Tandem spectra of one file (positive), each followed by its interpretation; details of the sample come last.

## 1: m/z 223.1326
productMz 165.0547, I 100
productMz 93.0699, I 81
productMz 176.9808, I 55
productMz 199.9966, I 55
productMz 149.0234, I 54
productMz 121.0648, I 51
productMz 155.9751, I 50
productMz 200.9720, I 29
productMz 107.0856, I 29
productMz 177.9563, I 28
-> By mass alone: 107.0856 C8H11+, 93.0699 C7H9+. Eluted at 7.8 min.

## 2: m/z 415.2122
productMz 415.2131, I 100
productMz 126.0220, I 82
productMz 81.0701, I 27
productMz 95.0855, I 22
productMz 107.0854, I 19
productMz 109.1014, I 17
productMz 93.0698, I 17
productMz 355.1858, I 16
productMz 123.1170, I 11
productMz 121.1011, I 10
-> By mass alone: 123.1170 C9H15+, 121.1011 C9H13+, 109.1014 C8H13+, 107.0854 C8H11+, 95.0855 C7H11+, 93.0698 C7H9+, 81.0701 C6H9+. Eluted at 7.8 min.

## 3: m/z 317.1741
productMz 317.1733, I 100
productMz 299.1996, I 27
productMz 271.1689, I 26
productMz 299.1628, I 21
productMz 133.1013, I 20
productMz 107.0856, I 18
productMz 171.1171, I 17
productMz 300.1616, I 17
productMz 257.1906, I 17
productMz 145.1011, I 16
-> By mass alone: 171.1171 C13H15+, 145.1011 C11H13+, 133.1013 C10H13+, 107.0856 C8H11+. Eluted at 7.8 min.

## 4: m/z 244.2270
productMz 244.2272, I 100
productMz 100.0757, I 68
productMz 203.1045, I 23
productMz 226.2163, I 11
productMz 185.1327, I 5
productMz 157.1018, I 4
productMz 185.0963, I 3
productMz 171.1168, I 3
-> No confident match or formula. Eluted at 7.9 min.

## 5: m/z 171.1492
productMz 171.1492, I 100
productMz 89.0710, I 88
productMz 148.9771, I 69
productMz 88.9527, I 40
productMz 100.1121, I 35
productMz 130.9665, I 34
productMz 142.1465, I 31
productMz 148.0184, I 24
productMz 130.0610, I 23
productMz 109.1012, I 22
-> By mass alone: 109.1012 C8H13+, 100.1121 C6H14N+, 89.0710 C3H9N2O+. Eluted at 7.9 min.

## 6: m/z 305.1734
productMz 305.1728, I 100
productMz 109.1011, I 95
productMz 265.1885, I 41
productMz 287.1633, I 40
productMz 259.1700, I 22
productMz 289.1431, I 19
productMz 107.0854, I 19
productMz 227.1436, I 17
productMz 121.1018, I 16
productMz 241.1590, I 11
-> By mass alone: 121.1018 C9H13+, 109.1011 C8H13+, 107.0854 C8H11+. Eluted at 7.9 min.

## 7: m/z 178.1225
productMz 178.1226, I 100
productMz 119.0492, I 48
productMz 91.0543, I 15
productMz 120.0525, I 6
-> By mass alone: 91.0543 C7H7+. Possible markers: 91.0543 (benzyl or tropylium). Eluted at 7.9 min.

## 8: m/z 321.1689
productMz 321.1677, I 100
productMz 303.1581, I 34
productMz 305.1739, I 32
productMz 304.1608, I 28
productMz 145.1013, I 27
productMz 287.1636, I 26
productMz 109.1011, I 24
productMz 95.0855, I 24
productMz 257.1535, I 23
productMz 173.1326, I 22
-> By mass alone: 173.1326 C13H17+, 145.1013 C11H13+, 109.1011 C8H13+, 95.0855 C7H11+. Eluted at 7.9 min.

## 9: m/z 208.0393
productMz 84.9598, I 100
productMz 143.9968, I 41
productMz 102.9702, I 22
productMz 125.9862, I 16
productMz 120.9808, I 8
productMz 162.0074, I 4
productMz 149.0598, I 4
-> Reads as calcium adduct ion (CaC7H10N3O2+). Confidence 0.80. Eluted at 7.9 min.

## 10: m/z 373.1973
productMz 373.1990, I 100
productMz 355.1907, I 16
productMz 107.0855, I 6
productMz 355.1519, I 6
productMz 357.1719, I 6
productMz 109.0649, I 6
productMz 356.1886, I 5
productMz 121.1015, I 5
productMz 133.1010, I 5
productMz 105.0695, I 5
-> By mass alone: 133.1010 C10H13+, 121.1015 C9H13+, 109.0649 C7H9O+, 107.0855 C8H11+, 105.0695 C8H9+. Eluted at 7.9 min.

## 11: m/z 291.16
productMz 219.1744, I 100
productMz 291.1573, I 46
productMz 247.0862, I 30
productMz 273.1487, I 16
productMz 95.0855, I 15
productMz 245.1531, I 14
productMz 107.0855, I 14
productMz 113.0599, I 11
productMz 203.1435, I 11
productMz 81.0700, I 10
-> By mass alone: 113.0599 C6H9O2+, 107.0855 C8H11+, 95.0855 C7H11+, 81.0700 C6H9+. Eluted at 7.9 min.

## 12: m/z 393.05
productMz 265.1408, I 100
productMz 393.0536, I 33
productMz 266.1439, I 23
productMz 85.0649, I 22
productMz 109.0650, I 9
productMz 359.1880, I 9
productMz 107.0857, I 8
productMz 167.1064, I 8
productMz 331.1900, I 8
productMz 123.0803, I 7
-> By mass alone: 109.0650 C7H9O+, 107.0857 C8H11+, 85.0649 C5H9O+. Eluted at 7.9 min.

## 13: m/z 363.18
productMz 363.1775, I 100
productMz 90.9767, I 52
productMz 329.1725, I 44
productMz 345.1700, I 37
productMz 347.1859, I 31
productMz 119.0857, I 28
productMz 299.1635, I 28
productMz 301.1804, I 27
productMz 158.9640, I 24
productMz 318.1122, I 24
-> By mass alone: 119.0857 C9H11+. Eluted at 7.9 min.

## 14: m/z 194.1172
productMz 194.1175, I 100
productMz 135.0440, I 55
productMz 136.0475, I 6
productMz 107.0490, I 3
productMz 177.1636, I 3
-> No confident match or formula. Eluted at 8.0 min.

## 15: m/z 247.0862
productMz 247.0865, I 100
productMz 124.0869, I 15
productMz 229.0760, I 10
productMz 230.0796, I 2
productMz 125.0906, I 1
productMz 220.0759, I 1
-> By mass alone: 124.0869 C6H10N3+. Eluted at 8.0 min.

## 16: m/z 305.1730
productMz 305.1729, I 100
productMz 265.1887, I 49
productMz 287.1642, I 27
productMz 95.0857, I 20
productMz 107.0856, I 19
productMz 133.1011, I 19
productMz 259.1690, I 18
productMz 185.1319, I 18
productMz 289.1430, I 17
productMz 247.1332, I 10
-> By mass alone: 133.1011 C10H13+, 107.0856 C8H11+, 95.0857 C7H11+. Eluted at 8.0 min.

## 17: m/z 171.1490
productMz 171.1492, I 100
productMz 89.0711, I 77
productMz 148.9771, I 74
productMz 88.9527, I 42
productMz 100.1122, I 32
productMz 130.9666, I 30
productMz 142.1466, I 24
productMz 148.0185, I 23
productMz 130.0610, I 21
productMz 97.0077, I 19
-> By mass alone: 100.1122 C6H14N+, 89.0711 C3H9N2O+. Eluted at 8.0 min.

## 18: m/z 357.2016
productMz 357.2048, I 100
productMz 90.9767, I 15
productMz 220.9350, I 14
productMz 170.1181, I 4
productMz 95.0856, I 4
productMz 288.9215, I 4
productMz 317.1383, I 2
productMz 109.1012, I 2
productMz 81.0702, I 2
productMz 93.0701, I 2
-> By mass alone: 170.1181 C9H16NO2+, 109.1012 C8H13+, 95.0856 C7H11+, 93.0701 C7H9+, 81.0702 C6H9+. Eluted at 8.0 min.

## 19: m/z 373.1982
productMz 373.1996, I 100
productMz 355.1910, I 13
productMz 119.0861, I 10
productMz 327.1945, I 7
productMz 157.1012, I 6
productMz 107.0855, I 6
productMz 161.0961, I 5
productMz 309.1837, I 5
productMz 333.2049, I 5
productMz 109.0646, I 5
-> By mass alone: 157.1012 C12H13+, 119.0861 C9H11+, 107.0855 C8H11+. Eluted at 8.1 min.

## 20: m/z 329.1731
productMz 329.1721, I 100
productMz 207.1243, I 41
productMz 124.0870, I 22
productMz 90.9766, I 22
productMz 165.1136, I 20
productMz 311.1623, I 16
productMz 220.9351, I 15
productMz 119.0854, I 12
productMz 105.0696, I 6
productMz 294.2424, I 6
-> By mass alone: 124.0870 C6H10N3+, 119.0854 C9H11+, 105.0696 C8H9+. Eluted at 8.1 min.

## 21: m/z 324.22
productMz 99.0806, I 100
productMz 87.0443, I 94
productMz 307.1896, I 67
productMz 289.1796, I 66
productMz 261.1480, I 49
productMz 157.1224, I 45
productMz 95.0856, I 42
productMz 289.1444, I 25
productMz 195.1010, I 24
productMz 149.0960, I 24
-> By mass alone: 99.0806 C6H11O+, 95.0856 C7H11+, 87.0443 C4H7O2+. Eluted at 8.1 min.

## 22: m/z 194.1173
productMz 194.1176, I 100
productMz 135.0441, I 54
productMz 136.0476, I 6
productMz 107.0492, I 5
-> Not annotated. Eluted at 8.1 min.

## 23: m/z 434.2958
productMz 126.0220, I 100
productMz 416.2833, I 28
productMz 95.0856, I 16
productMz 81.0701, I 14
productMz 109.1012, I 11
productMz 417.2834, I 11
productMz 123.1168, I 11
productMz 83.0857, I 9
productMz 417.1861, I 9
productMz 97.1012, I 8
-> By mass alone: 123.1168 C9H15+, 109.1012 C8H13+, 97.1012 C7H13+, 95.0856 C7H11+, 83.0857 C6H11+, 81.0701 C6H9+. Eluted at 8.1 min.

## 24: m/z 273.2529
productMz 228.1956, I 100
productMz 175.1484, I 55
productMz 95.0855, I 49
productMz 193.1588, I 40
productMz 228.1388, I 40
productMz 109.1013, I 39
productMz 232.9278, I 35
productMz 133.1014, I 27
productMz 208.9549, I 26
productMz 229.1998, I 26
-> Unassigned. Eluted at 8.1 min.

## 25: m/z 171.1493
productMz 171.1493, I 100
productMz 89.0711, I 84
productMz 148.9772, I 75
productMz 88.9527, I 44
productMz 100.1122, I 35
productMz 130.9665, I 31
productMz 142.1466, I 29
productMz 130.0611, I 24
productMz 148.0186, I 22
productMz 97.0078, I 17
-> By mass alone: 100.1122 C6H14N+, 89.0711 C3H9N2O+. Eluted at 8.1 min.

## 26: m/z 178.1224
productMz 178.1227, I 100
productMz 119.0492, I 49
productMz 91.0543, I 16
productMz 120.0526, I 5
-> By mass alone: 91.0543 C7H7+. Possible markers: 91.0543 (benzyl or tropylium). Eluted at 8.1 min.

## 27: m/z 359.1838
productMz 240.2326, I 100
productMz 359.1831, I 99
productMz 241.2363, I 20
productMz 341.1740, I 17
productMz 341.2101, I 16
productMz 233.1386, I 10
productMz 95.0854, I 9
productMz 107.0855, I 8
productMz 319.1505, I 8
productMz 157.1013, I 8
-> By mass alone: 157.1013 C12H13+, 107.0855 C8H11+, 95.0854 C7H11+. Eluted at 8.1 min.

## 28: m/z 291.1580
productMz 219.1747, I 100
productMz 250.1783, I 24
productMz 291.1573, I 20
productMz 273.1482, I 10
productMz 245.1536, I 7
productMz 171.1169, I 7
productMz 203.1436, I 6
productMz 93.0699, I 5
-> By mass alone: 171.1169 C13H15+, 93.0699 C7H9+. Eluted at 8.1 min.

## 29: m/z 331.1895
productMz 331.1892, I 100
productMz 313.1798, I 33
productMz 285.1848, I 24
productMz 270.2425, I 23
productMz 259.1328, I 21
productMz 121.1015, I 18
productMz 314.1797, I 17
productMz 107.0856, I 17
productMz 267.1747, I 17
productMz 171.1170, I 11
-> By mass alone: 171.1170 C13H15+, 121.1015 C9H13+, 107.0856 C8H11+. Eluted at 8.2 min.

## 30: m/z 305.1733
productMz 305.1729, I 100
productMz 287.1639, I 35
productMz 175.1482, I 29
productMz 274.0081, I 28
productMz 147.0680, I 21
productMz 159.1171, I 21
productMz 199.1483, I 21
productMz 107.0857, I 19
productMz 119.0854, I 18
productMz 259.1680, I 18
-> By mass alone: 159.1171 C12H15+, 119.0854 C9H11+, 107.0857 C8H11+. Eluted at 8.2 min.

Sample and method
Source given for the study: environmental samples
Mass spectrometer: Q Exactive
Preparation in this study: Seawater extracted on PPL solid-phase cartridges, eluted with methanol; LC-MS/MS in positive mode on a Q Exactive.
Extract: PPL solid-phase extraction
Material: seawater dissolved organic matter
Method: positive mode
Data set: Marine DOM Hawaii K-Bay Survey
MassIVE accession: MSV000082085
